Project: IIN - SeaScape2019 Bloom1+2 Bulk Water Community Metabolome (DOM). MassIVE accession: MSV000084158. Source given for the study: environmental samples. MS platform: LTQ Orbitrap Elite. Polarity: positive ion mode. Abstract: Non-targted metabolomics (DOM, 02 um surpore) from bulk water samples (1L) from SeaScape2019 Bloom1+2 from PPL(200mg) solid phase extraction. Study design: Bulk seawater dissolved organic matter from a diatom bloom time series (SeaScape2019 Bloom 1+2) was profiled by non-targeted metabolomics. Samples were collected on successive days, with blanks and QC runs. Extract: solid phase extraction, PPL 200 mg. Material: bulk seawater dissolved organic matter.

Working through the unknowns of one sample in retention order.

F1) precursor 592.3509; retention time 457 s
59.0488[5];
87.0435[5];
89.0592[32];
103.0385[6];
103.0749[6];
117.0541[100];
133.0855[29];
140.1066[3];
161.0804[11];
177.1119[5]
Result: Likely COC(=O)COCCOCCOCCOCCOCCOCCOCCOCCOCCOCCOCCO (C25H50O14, [M+NH4]+). Class: Carboxylic acids and derivatives. Estimated probability 0.73.
Possible structures for C25H50O14 [M+NH4]+ (probability): COC(=O)COCCOCCOCCOCCOCCOCCOCCOCCOCCOCCOCCO 0.73; something else 0.27
Assigned peaks: m/z 59.0488 C3H7O+; m/z 87.0435 C4H7O2+; m/z 89.0592 C4H9O2+ (piece *CCOCCO); m/z 103.0385 C4H7O3+; m/z 103.0749 C5H11O2+; m/z 117.0541 C5H9O3+; m/z 133.0855 C6H13O3+ (piece *CCOCCOCCO); m/z 161.0804 C7H13O4+; m/z 177.1119 C8H17O4+ (piece *CCOCCOCCOCCO)

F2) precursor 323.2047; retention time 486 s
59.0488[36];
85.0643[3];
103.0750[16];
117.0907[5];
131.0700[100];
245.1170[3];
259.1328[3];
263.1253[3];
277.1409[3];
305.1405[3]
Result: Likely formula C15H30O7 ([M+H]+, ion C15H31O7+). Estimated probability 0.84.
Possible structures for C15H30O7 [M+H]+ (probability): CC(O)COC(C)COC(C)COC(C)COC(C)C(=O)O (in silico) 0.14; something else 0.86
Assigned peaks: m/z 59.0488 C3H7O+; m/z 103.0750 C5H11O2+; m/z 117.0907 C6H13O2+; m/z 131.0700 C6H11O3+ loss of C9H20O4

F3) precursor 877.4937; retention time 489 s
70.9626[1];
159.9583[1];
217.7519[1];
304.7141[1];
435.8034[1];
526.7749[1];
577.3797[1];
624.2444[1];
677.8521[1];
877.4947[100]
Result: Tentative composition C38H78NaO20+. This ion alone may not settle the call.

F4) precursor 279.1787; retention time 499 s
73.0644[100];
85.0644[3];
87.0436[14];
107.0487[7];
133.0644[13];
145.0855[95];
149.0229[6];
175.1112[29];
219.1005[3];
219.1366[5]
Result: Likely formula C13H26O6 ([M+H]+, ion C13H27O6+). Estimated probability 0.85.
Assigned peaks: m/z 73.0644 C4H9O+; m/z 87.0436 C4H7O2+ loss of C9H20O4; m/z 107.0487 C7H7O+ loss of C6H20O5; m/z 133.0644 C9H9O+ loss of C4H18O5; m/z 145.0855 C7H13O3+ loss of C6H14O3; m/z 175.1112 C12H15O+ loss of CH12O5

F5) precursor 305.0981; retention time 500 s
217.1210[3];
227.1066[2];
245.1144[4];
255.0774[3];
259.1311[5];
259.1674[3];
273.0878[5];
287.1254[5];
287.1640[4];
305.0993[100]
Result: Probably not a sample metabolite as such: calcium adduct ion, CaC11H20N3O3Na+. Estimated probability 0.54.

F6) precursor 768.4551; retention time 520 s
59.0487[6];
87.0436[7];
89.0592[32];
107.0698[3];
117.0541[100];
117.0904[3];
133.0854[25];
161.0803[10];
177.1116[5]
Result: Tentatively COC(=O)COCCOCCOCCOCCOCCOCCOCCOCCOCCOCCOCCOCCOCCOCCOCCO (C33H66O18, [M+NH4]+). Class: Carboxylic acids and derivatives. Estimated probability 0.52.
Possible structures for C33H66O18 [M+NH4]+ (probability): COC(=O)COCCOCCOCCOCCOCCOCCOCCOCCOCCOCCOCCOCCOCCOCCOCCO 0.52; O=C(O)CCOCCOCCOCCOCCOCCOCCOCCOCCOCCOCCOCCOCCOCCOCCOCCO 0.09; something else 0.39
Assigned peaks: m/z 59.0487 C3H7O+; m/z 87.0436 C4H7O2+; m/z 89.0592 C4H9O2+; m/z 117.0541 C5H9O3+; m/z 133.0854 C6H13O3+; m/z 161.0803 C7H13O4+; m/z 177.1116 C8H17O4+

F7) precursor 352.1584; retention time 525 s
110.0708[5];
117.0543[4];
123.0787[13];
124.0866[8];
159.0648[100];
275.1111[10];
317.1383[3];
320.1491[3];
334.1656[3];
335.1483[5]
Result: Likely formula C14H22O9 ([M+NH4]+, ion C14H26NO9+). This scan alone may not settle the call. Estimated probability 0.93.
Possible structures for C14H22O9 [M+NH4]+ (probability): [2-acetyloxy-3-(2,3-diacetyloxypropoxy)propyl] acetate, CC(=O)OCC(COCC(COC(C)=O)OC(C)=O)OC(C)=O 0.31; CC(=O)OCC(COC(C)=O)OC(COC(C)=O)COC(C)=O 0.15; CC(=O)OCC(COC(C)=O)OCC(COC(C)=O)OC(C)=O 0.06; something else 0.48
Assigned peaks: m/z 117.0543 C5H9O3+; m/z 159.0648 C7H11O4+ loss of C7H15NO5; m/z 275.1111 C12H19O7+ loss of C2H7NO2

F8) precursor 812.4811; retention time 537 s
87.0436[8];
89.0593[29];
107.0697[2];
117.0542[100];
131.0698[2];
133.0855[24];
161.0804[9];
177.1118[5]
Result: Tentatively COC(=O)COCCOCCOCCOCCOCCOCCOCCOCCOCCOCCOCCOCCOCCOCCOCCOCCO (C35H70O19, [M+NH4]+). Class: Carboxylic acids and derivatives. Estimated probability 0.64.
Possible structures for C35H70O19 [M+NH4]+ (probability): COC(=O)COCCOCCOCCOCCOCCOCCOCCOCCOCCOCCOCCOCCOCCOCCOCCOCCO 0.64; O=C(O)CCOCCOCCOCCOCCOCCOCCOCCOCCOCCOCCOCCOCCOCCOCCOCCOCCO 0.04; something else 0.32
Assigned peaks: m/z 87.0436 C4H7O2+; m/z 89.0593 C4H9O2+; m/z 117.0542 C5H9O3+; m/z 133.0855 C6H13O3+; m/z 161.0804 C7H13O4+; m/z 177.1118 C8H17O4+

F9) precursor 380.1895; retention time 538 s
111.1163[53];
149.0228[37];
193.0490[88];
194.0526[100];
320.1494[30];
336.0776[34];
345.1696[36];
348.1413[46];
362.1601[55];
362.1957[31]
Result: Tentative composition C16H30NO9+. This ion alone may not settle the call.

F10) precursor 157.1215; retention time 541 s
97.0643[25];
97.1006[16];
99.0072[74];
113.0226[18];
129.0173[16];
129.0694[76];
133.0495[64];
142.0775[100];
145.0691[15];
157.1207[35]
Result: Likely formula C9H16O2 ([M+H]+, ion C9H17O2+).

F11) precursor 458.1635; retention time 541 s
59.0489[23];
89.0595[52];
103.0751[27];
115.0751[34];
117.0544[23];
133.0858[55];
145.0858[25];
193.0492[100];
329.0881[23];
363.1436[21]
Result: Tentative composition C20H28NO11+. Estimated probability 0.60.
Assigned peaks: m/z 59.0489 C3H7O+; m/z 89.0595 C4H9O2+; m/z 103.0751 C5H11O2+; m/z 115.0751 C6H11O2+; m/z 117.0544 C5H9O3+; m/z 133.0858 C6H13O3+; m/z 145.0858 C7H13O3+; m/z 193.0492 C10H9O4+; m/z 329.0881 C17H15NO6+•; m/z 363.1436 C19H23O7+ loss of CH5NO4

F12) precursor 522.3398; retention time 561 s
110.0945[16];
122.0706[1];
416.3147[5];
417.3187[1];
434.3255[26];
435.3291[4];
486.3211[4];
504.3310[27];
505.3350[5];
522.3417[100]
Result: Tentative composition C29H48NO7+. Estimated probability 0.70.
Assigned peaks: m/z 416.3147 C26H42NO3+ loss of C3H6O4; m/z 434.3255 C26H44NO4+ loss of C3H4O3; m/z 486.3211 C29H44NO5+ loss of 2 H2O; m/z 504.3310 C29H46NO6+ loss of H2O; m/z 522.3417 C29H48NO7+ (precursor)

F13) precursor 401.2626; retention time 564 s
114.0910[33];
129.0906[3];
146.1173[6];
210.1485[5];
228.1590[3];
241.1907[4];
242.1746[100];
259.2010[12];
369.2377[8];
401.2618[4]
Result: [M+H]+ of C20H36N2O6; a weak lead is COC(=O)CCCCCNC(=O)CCCCC(=O)NCCCCCC(=O)OC or something close to it. Class: Fatty Acyls. Estimated probability 0.52.
Assigned peaks: m/z 114.0910 C6H12NO+; m/z 146.1173 C7H16NO2+; m/z 210.1485 C12H20NO2+ loss of C8H17NO4; m/z 242.1746 C13H24NO3+ loss of C7H13NO3; m/z 259.2010 C13H27N2O3+ loss of C7H10O3; m/z 369.2377 C19H33N2O5+ loss of CH4O; m/z 401.2618 C20H37N2O6+ (precursor)

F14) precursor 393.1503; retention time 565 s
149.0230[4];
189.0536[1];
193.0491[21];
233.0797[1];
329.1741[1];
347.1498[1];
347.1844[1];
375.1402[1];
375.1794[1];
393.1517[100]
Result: Tentative composition C18H26NaO8+. Estimated probability 0.61.
Assigned peaks: m/z 149.0230 C8H5O3+; m/z 189.0536 C11H9O3+; m/z 193.0491 C10H9O4+; m/z 233.0797 C13H13O4+ loss of C5H13NaO4; m/z 393.1517 C18H26NaO8+ (precursor)

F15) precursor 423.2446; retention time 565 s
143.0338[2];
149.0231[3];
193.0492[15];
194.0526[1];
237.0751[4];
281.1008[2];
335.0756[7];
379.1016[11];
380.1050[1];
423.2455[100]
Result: Ion formula C20H36N2NaO6+; adduct and structure open. This ion alone may not settle the call.

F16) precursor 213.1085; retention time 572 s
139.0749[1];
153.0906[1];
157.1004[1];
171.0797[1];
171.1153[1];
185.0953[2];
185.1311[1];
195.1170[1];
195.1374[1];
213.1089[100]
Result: Ion formula C9H18NaO4+; adduct and structure open. This ion alone may not settle the call.

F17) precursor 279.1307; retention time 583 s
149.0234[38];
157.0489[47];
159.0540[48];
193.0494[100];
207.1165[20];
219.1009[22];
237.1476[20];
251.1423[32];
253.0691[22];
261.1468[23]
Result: Low-mass fragments fit 157.0489 C7H9O4+.

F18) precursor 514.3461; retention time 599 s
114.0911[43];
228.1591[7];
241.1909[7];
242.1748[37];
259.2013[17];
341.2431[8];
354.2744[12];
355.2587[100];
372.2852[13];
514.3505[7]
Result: Likely COC(=O)CCCCCNC(=O)CCCCCNC(=O)CCCCCNC(=O)CCCCC(=O)OC (C26H47N3O7, [M+H]+). Class: Fatty Acyls. Estimated probability 0.74.
Possible structures for C26H47N3O7 [M+H]+ (probability): COC(=O)CCCCCNC(=O)CCCCCNC(=O)CCCCCNC(=O)CCCCC(=O)OC 0.74; something else 0.26
Assigned peaks: m/z 114.0911 C6H12NO+; m/z 228.1591 C12H22NO3+; m/z 241.1909 C13H25N2O2+; m/z 242.1748 C13H24NO3+ (piece *CCCCCC(=O)NCCCCCC(=O)OC); m/z 259.2013 C13H27N2O3+ (piece *NCCCCCC(=O)NCCCCCC(=O)OC); m/z 341.2431 C18H33N2O4+ loss of C8H15NO3; m/z 354.2744 C19H36N3O3+ loss of C7H12O4; m/z 355.2587 C19H35N2O4+ (piece *CCCCCC(=O)NCCCCCC(=O)NCCCCCC(=O)OC); m/z 372.2852 C19H38N3O4+ (piece *NCCCCCC(=O)NCCCCCC(=O)NCCCCCC(=O)OC); m/z 514.3505 C26H48N3O7+ (precursor)

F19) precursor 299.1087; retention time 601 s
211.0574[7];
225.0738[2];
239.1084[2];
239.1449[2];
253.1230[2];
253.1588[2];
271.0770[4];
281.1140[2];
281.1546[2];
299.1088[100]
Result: Tentatively Triethyl citrate, CCOC(=O)CC(O)(CC(=O)OCC)C(=O)OCC (C12H20O7, [M+Na]+).

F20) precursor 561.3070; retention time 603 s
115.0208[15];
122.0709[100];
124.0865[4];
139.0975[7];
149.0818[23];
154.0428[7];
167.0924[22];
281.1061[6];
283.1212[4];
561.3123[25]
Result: Low-mass fragments fit 167.0924 C7H11N4O+, 149.0818 C7H9N4+, 139.0975 C6H11N4+, 122.0709 C6H8N3+. Candidate ion formulas, none certain: C29H45N4O5S+, score 0.18.

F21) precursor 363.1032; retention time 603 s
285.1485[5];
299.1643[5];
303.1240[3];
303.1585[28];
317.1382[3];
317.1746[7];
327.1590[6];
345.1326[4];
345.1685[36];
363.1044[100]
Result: Likely metal adduct ion. Estimated probability 0.62.

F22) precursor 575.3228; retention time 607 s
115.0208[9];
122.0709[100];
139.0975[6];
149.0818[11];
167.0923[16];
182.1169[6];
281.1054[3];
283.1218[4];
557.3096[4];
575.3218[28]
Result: Low-mass fragments fit 167.0923 C7H11N4O+, 149.0818 C7H9N4+, 139.0975 C6H11N4+, 122.0709 C6H8N3+. Candidate ion formulas, none certain: C30H47N4O5S+, score 0.22.

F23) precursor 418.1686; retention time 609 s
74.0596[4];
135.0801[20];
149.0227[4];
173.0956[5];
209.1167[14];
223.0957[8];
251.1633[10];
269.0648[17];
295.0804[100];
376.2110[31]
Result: Tentative composition C18H28NO10+. This ion alone may not settle the call. Some main peaks are unassigned, so the spectrum may be mixed.

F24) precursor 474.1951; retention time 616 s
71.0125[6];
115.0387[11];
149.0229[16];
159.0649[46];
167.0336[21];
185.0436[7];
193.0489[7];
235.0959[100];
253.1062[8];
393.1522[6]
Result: Likely formula C21H28O11 ([M+NH4]+, ion C21H32NO11+). Estimated probability 0.84.
Assigned peaks: m/z 71.0125 C3H3O2+; m/z 115.0387 C5H7O3+; m/z 149.0229 C8H5O3+; m/z 159.0649 C7H11O4+; m/z 167.0336 C8H7O4+; m/z 185.0436 C8H9O5+; m/z 193.0489 C10H9O4+; m/z 235.0959 C13H15O4+; m/z 253.1062 C13H17O5+; m/z 393.1522 C20H25O8+ loss of CH7NO3

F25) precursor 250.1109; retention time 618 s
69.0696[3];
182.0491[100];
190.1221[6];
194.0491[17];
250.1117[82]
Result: Likely N-(3-methylbut-2-enyl)-2-methylsulfanyl-7H-purin-6-amine, CSc1nc(NCC=C(C)C)c2[nH]cnc2n1 (C11H15N5S, [M+H]+). Class: Imidazopyrimidines. Estimated probability 0.76.
Possible structures for C11H15N5S [M+H]+ (probability): N-(3-methylbut-2-enyl)-2-methylsulfanyl-7H-purin-6-amine, CSc1nc(NCC=C(C)C)c2[nH]cnc2n1 0.76; something else 0.24
Assigned peaks: m/z 182.0491 C6H8N5S+ (piece *Nc1nc(SC)nc2nc[nH]c12); m/z 194.0491 C7H8N5S+ (piece *CNc1nc(SC)nc2nc[nH]c12); m/z 250.1117 C11H16N5S+ (precursor)

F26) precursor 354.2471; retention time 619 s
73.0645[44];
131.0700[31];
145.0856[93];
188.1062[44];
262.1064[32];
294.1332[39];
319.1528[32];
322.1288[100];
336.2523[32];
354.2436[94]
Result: Low-mass fragments fit 145.0856 C7H13O3+, 131.0700 C6H11O3+, 73.0645 C4H9O+.

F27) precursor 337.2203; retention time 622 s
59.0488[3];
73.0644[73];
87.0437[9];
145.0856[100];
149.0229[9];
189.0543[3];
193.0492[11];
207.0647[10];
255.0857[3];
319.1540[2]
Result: Tentative composition C16H33O7+. Estimated probability 0.51.
Assigned peaks: m/z 73.0644 C4H9O+; m/z 87.0437 C4H7O2+; m/z 145.0856 C7H13O3+ loss of C9H20O4

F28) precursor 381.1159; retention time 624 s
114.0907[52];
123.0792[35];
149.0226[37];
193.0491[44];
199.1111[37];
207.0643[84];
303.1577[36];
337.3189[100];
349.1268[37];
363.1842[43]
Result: Tentative composition C18H21O9+. This scan alone may not settle the call. Estimated probability 0.77.
Assigned peaks: m/z 123.0792 C8H11O+; m/z 149.0226 C8H5O3+; m/z 193.0491 C10H9O4+ loss of C8H12O5; m/z 199.1111 C14H15O+ loss of C4H6O8; m/z 207.0643 C11H11O4+ loss of C7H10O5

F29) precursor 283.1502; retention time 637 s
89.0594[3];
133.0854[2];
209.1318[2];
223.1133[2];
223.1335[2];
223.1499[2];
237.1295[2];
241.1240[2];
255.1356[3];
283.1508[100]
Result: Ion formula C13H24NaO5+; adduct and structure open. This ion alone may not settle the call.

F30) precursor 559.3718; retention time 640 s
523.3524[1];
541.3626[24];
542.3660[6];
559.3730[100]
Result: Tentative composition C32H51N2O6+. Estimated probability 0.57.
Possible structures for C32H50N2O6 [M+H]+ (probability): CC1CC(C)CC(C)C(O)C(C#N)=CC=CCC(C2CCCC2C(=O)N2CCOCC2)OC(=O)CC(O)C(C)C1 0.12; CC1(C)CC(C(CC(=O)O)NC(=O)CON=C2C=C3CCC4C(CCC5(C)C4CCC5(C)O)C3(C)CC2)CCO1 0.04; something else 0.84
Assigned peaks: m/z 541.3626 C32H49N2O5+ loss of H2O; m/z 559.3730 C32H51N2O6+ (precursor)

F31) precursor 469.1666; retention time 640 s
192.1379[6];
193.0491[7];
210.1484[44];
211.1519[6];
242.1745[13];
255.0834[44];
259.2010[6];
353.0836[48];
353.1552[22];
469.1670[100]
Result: Likely formula C20H30O11 ([M+Na]+, ion C20H30NaO11+). Class: Carboxylic acids and derivatives. Estimated probability 0.87.
Assigned peaks: m/z 193.0491 C10H9O4+; m/z 255.0834 C10H16NaO6+; m/z 353.0836 C14H18NaO9+ loss of C6H12O2; m/z 353.1552 C16H26NaO7+ loss of C4H4O4; m/z 469.1670 C20H30NaO11+ (precursor)

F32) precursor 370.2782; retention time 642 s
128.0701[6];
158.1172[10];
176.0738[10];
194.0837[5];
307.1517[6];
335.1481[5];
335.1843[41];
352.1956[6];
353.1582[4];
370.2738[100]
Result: Low-mass fragments fit 158.1172 C8H16NO2+, 128.0701 C6H10NO2+.

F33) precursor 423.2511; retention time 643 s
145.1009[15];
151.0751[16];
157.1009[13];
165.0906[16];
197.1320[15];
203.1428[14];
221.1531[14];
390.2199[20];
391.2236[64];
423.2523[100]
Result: Ion formula C27H35O4+; adduct and structure open. Estimated probability 0.97.
Assigned peaks: m/z 145.1009 C11H13+; m/z 151.0751 C9H11O2+; m/z 157.1009 C12H13+; m/z 165.0906 C10H13O2+; m/z 197.1320 C15H17+; m/z 203.1428 C14H19O+; m/z 221.1531 C14H21O2+; m/z 423.2523 C27H35O4+ (precursor)

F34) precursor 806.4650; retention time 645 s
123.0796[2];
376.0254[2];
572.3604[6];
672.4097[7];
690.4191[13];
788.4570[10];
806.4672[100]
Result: Mass differences fit H2O to 788.4570. Low-mass fragments fit 123.0796 C8H11O+.
